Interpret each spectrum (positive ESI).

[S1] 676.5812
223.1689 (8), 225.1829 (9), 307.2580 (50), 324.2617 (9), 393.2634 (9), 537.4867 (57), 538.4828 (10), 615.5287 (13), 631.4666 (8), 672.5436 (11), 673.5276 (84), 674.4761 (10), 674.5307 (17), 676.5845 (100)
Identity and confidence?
Not annotated. Retention 832 s.

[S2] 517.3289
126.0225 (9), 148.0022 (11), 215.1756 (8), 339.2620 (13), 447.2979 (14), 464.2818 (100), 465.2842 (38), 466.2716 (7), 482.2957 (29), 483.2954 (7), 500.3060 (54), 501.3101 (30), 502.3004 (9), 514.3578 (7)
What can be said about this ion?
[M+NH4]+ of C26H45NO6S; probably Taurodeoxycholic acid, CC(CCC(=O)NCCS(=O)(=O)O)C1CCC2C3CCC4CC(O)CCC4(C)C3CC(O)C12C or a near isomer. Likely class: Steroids and steroid derivatives. Confidence 0.82. Retention 319 s.
Assigned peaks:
464.2818 = C26H42NO4S+ loss of 2 H2O + NH3
215.1756 = C16H23+
Ranked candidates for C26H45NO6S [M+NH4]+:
Taurodeoxycholic acid, CC(CCC(=O)NCCS(=O)(=O)O)C1CCC2C3CCC4CC(O)CCC4(C)C3CC(O)C12C, p=0.28
CC(CCC(=O)NCCS(=O)(=O)O)C1CCC2C3C(O)CC4CCCCC4(C)C3CC(O)C12C, p=0.07
CC(CCC(=O)NCCS(=O)(=O)O)C1CCC2C1C(C)CC1C2C(O)CC2CC(O)CCC21C, p=0.05
none of these, p=0.60

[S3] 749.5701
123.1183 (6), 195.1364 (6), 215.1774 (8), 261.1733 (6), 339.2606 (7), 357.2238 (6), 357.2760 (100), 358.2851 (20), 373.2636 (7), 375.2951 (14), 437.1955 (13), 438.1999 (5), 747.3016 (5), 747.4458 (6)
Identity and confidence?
Best ion formula, uncertain: C48H77O6+. Confidence 0.83. Retention 369 s.
Assigned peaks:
357.2760 = C24H37O2+
357.2238 = C19H33O6+
215.1774 = C16H23+
195.1364 = C12H19O2+

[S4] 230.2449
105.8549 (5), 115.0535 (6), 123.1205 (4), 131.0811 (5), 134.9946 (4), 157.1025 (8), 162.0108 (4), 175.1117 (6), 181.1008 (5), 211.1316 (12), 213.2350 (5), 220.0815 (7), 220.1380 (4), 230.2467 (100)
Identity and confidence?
Unassigned. Retention 370 s.

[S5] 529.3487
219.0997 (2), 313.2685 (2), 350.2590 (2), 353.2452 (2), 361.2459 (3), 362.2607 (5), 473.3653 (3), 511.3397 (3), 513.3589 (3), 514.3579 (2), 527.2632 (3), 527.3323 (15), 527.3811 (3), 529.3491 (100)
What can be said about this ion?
Best ion formula, uncertain: C30H50NaO6+. This scan alone may not settle the call. Retention 573 s.

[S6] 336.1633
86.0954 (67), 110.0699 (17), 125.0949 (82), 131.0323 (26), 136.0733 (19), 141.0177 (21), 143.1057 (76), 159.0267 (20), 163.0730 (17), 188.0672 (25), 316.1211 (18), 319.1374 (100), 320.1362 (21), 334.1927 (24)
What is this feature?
Best ion formula, uncertain: C14H26NO8+. This ion alone may not settle the call. Confidence 0.77. Retention 152 s.
Assigned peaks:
319.1374 = C14H23O8+ loss of NH3
188.0672 = C11H10NO2+
163.0730 = C10H11O2+
159.0267 = C6H7O5+
143.1057 = C8H15O2+
141.0177 = C6H5O4+
131.0323 = C5H7O4+
125.0949 = C8H13O+

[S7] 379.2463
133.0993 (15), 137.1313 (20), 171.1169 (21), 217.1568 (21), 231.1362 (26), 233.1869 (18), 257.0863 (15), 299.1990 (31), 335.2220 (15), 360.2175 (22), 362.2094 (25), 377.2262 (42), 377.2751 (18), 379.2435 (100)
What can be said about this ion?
Best ion formula, uncertain: C22H35O5+. Retention 361 s.

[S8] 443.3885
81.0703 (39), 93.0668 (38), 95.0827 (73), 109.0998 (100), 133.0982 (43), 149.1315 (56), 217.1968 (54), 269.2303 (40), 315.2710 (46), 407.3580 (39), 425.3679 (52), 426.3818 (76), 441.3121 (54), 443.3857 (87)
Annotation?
Best ion formula, uncertain: C30H51O2+. Retention 656 s.

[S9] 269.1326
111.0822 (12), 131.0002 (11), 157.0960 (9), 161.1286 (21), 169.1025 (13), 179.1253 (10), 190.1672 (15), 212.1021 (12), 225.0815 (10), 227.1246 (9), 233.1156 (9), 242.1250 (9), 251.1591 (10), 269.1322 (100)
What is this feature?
Composition C12H22NaO5+; not identified further. This ion alone may not settle the call. Retention 202 s.

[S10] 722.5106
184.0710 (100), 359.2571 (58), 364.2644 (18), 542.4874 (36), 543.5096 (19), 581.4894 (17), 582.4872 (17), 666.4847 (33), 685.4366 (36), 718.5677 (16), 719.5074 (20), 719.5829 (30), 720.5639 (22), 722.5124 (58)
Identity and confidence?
Losses from the precursor: C2H8NO4P to 581.4894. Retention 764 s.

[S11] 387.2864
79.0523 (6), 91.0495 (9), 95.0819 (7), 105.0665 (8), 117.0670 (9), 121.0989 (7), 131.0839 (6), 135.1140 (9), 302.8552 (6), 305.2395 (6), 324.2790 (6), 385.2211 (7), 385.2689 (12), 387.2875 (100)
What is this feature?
Composition C25H39O3+; not identified further. This scan alone may not settle the call. Retention 553 s.

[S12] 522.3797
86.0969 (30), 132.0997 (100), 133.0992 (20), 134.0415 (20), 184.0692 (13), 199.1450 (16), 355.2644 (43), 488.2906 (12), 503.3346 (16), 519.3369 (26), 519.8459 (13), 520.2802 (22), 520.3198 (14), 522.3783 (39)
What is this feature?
Best ion formula, uncertain: C30H52NO6+. Retention 294 s.

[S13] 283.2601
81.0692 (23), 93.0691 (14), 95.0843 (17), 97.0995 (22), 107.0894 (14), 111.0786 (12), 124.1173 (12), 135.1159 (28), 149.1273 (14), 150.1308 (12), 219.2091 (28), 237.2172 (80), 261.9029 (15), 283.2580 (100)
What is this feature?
Tentatively the lipid FA 16:1 ethyl ester (C18H34O2, [M+H]+). Confidence 0.58. Retention 687 s.
Assigned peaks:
283.2580 = C18H35O2+ precursor
237.2172 = C16H29O+ loss of C2H6O
219.2091 = C16H27+ loss of C2H8O2
135.1159 = C10H15+
111.0786 = C7H11O+
97.0995 = C7H13+
95.0843 = C7H11+
93.0691 = C7H9+
81.0692 = C6H9+

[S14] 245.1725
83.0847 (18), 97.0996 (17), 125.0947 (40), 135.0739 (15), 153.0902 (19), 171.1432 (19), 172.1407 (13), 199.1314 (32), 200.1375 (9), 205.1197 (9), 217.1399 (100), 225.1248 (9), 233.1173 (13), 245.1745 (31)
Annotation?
[M+H]+ of C13H24O4; a weak lead is Diethyl azelate, CCOC(=O)CCCCCCCC(=O)OCC or something close to it. Likely class: Fatty Acyls. Confidence 0.58. Retention 423 s.
Assigned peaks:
245.1745 = C13H25O4+ precursor
217.1399 = C11H21O4+ loss of C2H4
199.1314 = C11H19O3+ loss of C2H6O
125.0947 = C8H13O+
97.0996 = C7H13+
83.0847 = C6H11+
Ranked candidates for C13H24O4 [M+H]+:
Diethyl azelate, CCOC(=O)CCCCCCCC(=O)OCC, p=0.44
none of these, p=0.56

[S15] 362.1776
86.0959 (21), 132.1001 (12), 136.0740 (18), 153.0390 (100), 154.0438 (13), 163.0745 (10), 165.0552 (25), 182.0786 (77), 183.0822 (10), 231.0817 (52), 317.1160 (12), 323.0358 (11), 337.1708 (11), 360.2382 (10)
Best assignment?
Losses from the precursor: C2H7N to 317.1160. Low-mass fragments fit 86.0959 C5H12N+. Retention 35 s.

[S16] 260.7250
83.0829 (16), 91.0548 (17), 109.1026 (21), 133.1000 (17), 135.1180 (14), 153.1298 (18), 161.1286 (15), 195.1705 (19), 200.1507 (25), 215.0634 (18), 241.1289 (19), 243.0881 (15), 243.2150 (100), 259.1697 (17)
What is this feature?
No annotation. Retention 267 s.

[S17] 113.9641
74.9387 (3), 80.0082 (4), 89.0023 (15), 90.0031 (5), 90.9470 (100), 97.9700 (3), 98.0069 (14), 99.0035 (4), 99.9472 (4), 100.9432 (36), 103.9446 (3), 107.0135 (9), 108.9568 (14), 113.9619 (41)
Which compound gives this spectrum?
Probably not a sample metabolite as such: iron adduct ion, FeC2H4NO+. Confidence 0.96. Retention 901 s.

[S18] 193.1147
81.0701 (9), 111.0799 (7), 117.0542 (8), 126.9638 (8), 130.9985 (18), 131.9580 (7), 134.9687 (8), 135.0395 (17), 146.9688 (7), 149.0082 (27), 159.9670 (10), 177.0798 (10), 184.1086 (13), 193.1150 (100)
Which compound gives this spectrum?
Unassigned. Retention 529 s.

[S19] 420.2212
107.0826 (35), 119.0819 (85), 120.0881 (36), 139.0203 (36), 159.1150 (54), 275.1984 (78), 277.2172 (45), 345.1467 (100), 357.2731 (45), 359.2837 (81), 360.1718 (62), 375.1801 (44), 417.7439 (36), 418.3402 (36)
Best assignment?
Low-mass fragments fit 159.1150 C12H15+. Retention 366 s.

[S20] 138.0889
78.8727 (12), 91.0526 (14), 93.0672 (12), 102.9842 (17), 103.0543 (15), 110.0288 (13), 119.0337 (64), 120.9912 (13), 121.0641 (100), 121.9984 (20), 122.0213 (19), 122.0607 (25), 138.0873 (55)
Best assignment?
Losses from the precursor: CH3NO to 93.0672. Retention 40 s.

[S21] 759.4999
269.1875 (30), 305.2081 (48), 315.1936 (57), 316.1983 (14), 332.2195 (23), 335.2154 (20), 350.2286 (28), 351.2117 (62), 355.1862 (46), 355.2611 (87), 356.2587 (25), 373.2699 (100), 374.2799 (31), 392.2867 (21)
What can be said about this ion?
No confident match or formula. Retention 306 s.

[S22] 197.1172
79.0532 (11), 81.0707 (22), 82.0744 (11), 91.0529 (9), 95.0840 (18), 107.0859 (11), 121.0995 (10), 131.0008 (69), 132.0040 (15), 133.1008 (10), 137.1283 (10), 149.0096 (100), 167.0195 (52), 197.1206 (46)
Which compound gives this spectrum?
Low-mass fragments fit 133.1008 C10H13+. Retention 537 s.

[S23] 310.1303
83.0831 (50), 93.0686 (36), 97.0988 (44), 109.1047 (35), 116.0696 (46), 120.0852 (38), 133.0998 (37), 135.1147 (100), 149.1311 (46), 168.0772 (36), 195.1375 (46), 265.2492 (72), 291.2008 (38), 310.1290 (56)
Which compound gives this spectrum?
Low-mass fragments fit 149.1311 C11H17+, 133.0998 C10H13+, 116.0696 C5H10NO2+, 97.0988 C7H13+. Retention 191 s.

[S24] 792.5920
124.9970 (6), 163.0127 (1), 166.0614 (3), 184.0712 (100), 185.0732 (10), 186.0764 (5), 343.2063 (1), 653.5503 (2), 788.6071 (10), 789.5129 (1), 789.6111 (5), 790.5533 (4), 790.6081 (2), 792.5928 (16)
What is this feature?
Likely formula C46H82NO7P ([M+H]+, ion C46H83NO7P+). Likely class: Glycerophospholipids. Confidence 0.89. Retention 712 s.
Assigned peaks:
184.0712 = C5H15NO4P+

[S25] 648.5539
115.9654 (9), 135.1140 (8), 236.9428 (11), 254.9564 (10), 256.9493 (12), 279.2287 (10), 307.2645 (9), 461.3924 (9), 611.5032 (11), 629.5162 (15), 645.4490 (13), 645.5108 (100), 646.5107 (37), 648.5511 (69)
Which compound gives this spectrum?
Best ion formula, uncertain: C40H74NO5+. Much of the strong signal is not assigned to this ion. Retention 762 s.

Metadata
Source: Mus musculus
Instrument: maXis
Preparation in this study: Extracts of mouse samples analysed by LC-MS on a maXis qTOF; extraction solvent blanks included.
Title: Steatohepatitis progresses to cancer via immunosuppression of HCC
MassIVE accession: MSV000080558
